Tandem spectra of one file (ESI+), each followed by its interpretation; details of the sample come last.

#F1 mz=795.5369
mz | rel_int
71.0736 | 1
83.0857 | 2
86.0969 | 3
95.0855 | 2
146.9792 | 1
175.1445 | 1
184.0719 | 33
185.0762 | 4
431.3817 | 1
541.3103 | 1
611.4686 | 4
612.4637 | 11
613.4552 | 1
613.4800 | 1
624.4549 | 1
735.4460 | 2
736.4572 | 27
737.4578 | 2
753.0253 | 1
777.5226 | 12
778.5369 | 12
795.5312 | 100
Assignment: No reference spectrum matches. No formula scored well. Low-mass fragments fit 95.0855 C7H11+, 86.0969 C5H12N+.

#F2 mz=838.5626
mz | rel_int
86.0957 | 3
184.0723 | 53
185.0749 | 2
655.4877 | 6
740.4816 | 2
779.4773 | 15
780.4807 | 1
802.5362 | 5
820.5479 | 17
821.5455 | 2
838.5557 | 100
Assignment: Ion C46H81NO10P+, likely [M+H]+ of C46H80NO10P; structure open. Class: Glycerophospholipids.
Assigned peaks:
- 86.0957 C5H12N+
- 184.0723 C5H15NO4P+
- 655.4877 C34H72O9P+
- 802.5362 C46H77NO8P+ (2 H2O lost)
- 820.5479 C46H79NO9P+ (H2O lost)
- 838.5557 precursor

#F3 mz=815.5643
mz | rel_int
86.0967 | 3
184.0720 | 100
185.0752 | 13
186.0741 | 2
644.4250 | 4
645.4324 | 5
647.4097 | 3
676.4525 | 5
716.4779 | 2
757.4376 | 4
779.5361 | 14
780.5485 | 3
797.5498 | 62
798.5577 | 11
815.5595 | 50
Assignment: Tentatively the lipid PC 36:4;O2 (C44H80NO10P, [M+H]+). The selected precursor is its M+1 isotope peak.

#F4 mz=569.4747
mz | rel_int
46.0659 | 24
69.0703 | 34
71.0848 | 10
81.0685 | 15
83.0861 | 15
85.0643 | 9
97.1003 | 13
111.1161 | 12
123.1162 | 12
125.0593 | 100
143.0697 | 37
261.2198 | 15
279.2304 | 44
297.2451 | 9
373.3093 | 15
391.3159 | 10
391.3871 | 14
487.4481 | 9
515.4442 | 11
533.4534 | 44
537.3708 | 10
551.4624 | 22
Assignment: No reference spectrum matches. No formula scored well. Precursor loses H2O to 551.4624, 2 H2O to 533.4534, 3 H2O to 515.4442. Low-mass fragments fit 143.0697 C7H11O3+, 125.0593 C7H9O2+, 123.1162 C9H15+, 111.1161 C8H15+, 71.0848 C5H11+, 69.0703 C5H9+.

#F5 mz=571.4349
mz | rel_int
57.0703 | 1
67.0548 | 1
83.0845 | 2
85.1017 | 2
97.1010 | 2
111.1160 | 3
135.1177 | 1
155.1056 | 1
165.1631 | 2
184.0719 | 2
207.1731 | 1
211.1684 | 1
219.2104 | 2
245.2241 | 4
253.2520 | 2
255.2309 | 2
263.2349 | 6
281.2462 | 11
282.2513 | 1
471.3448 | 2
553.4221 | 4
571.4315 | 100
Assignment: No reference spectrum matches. No formula scored well. Low-mass fragments fit 165.1631 C12H21+, 111.1160 C8H15+, 97.1010 C7H13+, 85.1017 C6H13+, 57.0703 C4H9+.

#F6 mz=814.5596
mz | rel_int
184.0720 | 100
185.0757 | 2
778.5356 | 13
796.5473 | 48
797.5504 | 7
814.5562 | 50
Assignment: Best ion formula, uncertain: C44H81NO10P+. Class: Glycerophospholipids.
Assigned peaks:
- 184.0720 C5H15NO4P+
- 778.5356 C44H77NO8P+ (2 H2O lost)
- 796.5473 C44H79NO9P+ (H2O lost)
- 814.5562 precursor

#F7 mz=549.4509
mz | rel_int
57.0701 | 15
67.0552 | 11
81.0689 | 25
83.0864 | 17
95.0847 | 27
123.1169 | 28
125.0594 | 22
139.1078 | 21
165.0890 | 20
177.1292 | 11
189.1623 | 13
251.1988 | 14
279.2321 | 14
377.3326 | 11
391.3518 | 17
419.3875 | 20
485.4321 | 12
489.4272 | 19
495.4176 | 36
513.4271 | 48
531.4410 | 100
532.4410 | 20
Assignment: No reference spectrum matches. Formula candidates: C34H61O5+ (57% of fragment height). Assuming C34H61O5+: assigned ions: 531.4410 C34H59O4+, 513.4271 C34H57O3+, 495.4176 C34H55O2+, 489.4272 C32H57O3+, 419.3875 C28H51O2+, 279.2321 C18H31O2+, 125.0594 C7H9O2+, 123.1169 C9H15+, 95.0847 C7H11+, 81.0689 C6H9+, 57.0701 C4H9+. Precursor loses H2O to 531.4410, 3 H2O to 495.4176.

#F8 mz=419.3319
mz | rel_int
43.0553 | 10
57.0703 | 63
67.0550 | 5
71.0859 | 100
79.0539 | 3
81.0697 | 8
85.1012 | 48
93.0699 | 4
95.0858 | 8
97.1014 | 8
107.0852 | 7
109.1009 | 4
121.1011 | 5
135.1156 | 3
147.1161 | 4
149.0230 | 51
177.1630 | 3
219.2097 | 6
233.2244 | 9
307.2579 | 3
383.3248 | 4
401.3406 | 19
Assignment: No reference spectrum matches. No formula scored well. Low-mass fragments fit 121.1011 C9H13+, 107.0852 C8H11+, 97.1014 C7H13+, 95.0858 C7H11+, 85.1012 C6H13+, 81.0697 C6H9+, 71.0859 C5H11+, 57.0703 C4H9+.

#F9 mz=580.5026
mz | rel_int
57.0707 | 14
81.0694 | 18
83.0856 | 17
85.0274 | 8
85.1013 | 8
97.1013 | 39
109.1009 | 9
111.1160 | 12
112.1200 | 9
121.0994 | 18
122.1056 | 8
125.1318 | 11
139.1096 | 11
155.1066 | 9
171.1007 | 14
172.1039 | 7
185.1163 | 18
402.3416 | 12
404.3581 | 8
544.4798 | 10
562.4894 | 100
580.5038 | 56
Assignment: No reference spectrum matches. No formula scored well. Precursor loses 2 H2O to 544.4798. Low-mass fragments fit 155.1066 C9H15O2+, 125.1318 C9H17+, 111.1160 C8H15+, 109.1009 C8H13+, 97.1013 C7H13+, 85.1013 C6H13+, 83.0856 C6H11+, 81.0694 C6H9+.

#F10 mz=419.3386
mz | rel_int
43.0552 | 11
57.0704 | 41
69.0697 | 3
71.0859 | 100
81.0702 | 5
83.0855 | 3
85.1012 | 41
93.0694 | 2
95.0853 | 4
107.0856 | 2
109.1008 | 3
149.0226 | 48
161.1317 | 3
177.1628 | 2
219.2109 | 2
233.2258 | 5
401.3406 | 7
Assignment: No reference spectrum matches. No formula scored well. Low-mass fragments fit 85.1012 C6H13+, 71.0859 C5H11+, 57.0704 C4H9+.

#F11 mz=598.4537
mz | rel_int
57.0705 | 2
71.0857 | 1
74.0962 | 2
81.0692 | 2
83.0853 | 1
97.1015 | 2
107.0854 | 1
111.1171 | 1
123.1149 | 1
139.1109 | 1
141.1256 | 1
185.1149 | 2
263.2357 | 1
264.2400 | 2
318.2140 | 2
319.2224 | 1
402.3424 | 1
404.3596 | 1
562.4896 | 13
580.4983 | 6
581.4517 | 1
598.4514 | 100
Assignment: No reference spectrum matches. No formula scored well. Low-mass fragments fit 111.1171 C8H15+, 107.0854 C8H11+, 97.1015 C7H13+, 83.0853 C6H11+, 81.0692 C6H9+, 74.0962 C4H12N+, 71.0857 C5H11+.

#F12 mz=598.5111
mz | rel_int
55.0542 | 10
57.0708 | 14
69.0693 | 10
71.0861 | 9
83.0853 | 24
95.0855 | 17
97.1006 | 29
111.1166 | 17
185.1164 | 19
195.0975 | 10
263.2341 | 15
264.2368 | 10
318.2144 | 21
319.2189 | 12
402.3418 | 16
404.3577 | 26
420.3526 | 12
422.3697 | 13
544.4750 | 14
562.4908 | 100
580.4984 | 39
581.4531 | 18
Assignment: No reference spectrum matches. No formula scored well. Precursor loses 2 H2O to 562.4908. Low-mass fragments fit 111.1166 C8H15+, 97.1006 C7H13+, 95.0855 C7H11+, 83.0853 C6H11+, 69.0693 C5H9+, 55.0542 C4H7+.

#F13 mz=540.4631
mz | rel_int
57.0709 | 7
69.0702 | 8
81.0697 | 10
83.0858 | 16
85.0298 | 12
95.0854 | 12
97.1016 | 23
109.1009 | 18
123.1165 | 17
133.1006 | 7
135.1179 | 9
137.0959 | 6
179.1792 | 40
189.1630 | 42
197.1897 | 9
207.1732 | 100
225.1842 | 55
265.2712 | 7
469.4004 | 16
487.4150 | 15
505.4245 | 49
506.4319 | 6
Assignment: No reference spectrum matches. Formula candidates: C32H62NO5+ (82% of fragment height). Precursor loses H2O + NH3 to 505.4245. Low-mass fragments fit 137.0959 C9H13O+, 133.1006 C10H13+, 123.1165 C9H15+, 109.1009 C8H13+, 97.1016 C7H13+, 95.0854 C7H11+, 83.0858 C6H11+, 81.0697 C6H9+, 69.0702 C5H9+.

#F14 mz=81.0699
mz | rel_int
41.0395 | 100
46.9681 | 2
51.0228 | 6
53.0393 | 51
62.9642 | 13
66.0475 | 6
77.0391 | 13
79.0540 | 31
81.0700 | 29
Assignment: Composition C6H9+; not identified further. May be an in-source fragment.

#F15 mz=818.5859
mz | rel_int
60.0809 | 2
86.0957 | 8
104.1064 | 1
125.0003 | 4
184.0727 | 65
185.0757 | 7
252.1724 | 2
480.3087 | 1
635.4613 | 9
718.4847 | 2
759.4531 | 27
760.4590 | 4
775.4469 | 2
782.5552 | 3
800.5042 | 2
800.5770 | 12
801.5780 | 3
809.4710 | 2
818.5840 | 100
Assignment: Likely the lipid PC 36:2;O2 (C44H84NO10P, [M+H]+).
Assigned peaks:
- 86.0957 C5H12N+
- 125.0003 C2H6O4P+
- 184.0727 C5H15NO4P+
- 635.4613 C34H68O8P+
- 800.5770 C44H83NO9P+ (H2O lost)
- 818.5840 precursor

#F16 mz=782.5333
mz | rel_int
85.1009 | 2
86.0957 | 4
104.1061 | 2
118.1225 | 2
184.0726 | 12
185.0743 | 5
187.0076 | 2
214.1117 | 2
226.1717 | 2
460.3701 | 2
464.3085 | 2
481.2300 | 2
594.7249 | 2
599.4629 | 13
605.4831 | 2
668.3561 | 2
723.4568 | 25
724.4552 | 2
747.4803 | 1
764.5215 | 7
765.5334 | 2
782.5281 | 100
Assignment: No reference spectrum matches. No formula scored well. Precursor loses H2O to 764.5215. Low-mass fragments fit 118.1225 C6H16NO+, 104.1061 C5H14NO+, 86.0957 C5H12N+, 85.1009 C6H13+.

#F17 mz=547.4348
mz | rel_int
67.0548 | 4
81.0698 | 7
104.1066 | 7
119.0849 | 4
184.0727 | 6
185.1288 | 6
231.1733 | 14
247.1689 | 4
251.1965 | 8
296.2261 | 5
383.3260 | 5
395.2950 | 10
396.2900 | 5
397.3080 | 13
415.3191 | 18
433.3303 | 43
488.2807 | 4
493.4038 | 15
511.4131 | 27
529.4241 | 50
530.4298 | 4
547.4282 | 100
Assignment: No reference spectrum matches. No formula scored well. Precursor loses H2O to 529.4241, 2 H2O to 511.4131, 3 H2O to 493.4038. Low-mass fragments fit 119.0849 C9H11+, 104.1066 C5H14NO+, 81.0698 C6H9+.

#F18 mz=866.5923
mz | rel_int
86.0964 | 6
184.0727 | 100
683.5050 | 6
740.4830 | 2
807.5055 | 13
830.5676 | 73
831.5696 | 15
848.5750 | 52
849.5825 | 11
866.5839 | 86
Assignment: Ion C48H85NO10P+, likely [M+H]+ of C48H84NO10P; structure open. Class: Glycerophospholipids.
Assigned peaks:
- 86.0964 C5H12N+
- 184.0727 C5H15NO4P+
- 830.5676 C48H81NO8P+ (2 H2O lost)
- 848.5750 C48H83NO9P+ (H2O lost)
- 849.5825 C48H84NO9P+•
- 866.5839 precursor

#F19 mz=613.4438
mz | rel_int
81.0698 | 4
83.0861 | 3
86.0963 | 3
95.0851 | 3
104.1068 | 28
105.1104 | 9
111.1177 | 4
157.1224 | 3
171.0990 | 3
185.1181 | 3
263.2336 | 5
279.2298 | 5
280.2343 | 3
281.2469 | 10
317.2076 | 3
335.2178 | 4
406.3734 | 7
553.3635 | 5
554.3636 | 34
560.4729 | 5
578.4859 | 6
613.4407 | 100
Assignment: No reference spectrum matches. No formula scored well. Low-mass fragments fit 157.1224 C9H17O2+, 104.1068 C5H14NO+, 95.0851 C7H11+, 86.0963 C5H12N+, 81.0698 C6H9+.

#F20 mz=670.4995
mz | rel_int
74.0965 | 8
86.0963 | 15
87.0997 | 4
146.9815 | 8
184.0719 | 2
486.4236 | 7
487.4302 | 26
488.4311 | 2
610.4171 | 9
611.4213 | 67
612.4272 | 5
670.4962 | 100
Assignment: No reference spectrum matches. No formula scored well. Low-mass fragments fit 86.0963 C5H12N+, 74.0965 C4H12N+.

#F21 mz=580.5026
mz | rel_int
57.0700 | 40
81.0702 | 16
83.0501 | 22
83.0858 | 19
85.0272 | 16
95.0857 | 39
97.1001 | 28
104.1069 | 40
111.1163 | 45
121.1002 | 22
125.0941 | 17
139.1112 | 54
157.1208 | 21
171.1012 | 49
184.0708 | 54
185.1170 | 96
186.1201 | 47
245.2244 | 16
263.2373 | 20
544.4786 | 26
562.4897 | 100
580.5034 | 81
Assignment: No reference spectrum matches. No formula scored well. Low-mass fragments fit 171.1012 C9H15O3+, 139.1112 C9H15O+, 111.1163 C8H15+, 104.1069 C5H14NO+, 95.0857 C7H11+, 83.0858 C6H11+, 81.0702 C6H9+, 57.0700 C4H9+.

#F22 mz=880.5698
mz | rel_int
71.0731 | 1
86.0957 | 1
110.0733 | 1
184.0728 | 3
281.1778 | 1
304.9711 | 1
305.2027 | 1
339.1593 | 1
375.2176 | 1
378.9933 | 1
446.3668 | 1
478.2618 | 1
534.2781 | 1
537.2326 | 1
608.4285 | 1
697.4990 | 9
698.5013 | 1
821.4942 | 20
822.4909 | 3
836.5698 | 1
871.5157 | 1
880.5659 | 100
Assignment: Best ion formula, uncertain: C48H83NO11P+. Class: Glycerophospholipids.
Assigned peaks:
- 86.0957 C5H12N+
- 184.0728 C5H15NO4P+
- 697.4990 C36H74O10P+
- 821.4942 C45H74O11P+ (C3H9N lost)
- 822.4909 C44H73NO11P+ (C4H10 lost)
- 880.5659 precursor

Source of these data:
Organism or sample type: Homo sapiens
Acquired on: 6545 Q-TOF LC/MS
Title: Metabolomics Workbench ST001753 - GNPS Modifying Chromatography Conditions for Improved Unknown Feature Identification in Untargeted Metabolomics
Tags: GNPS
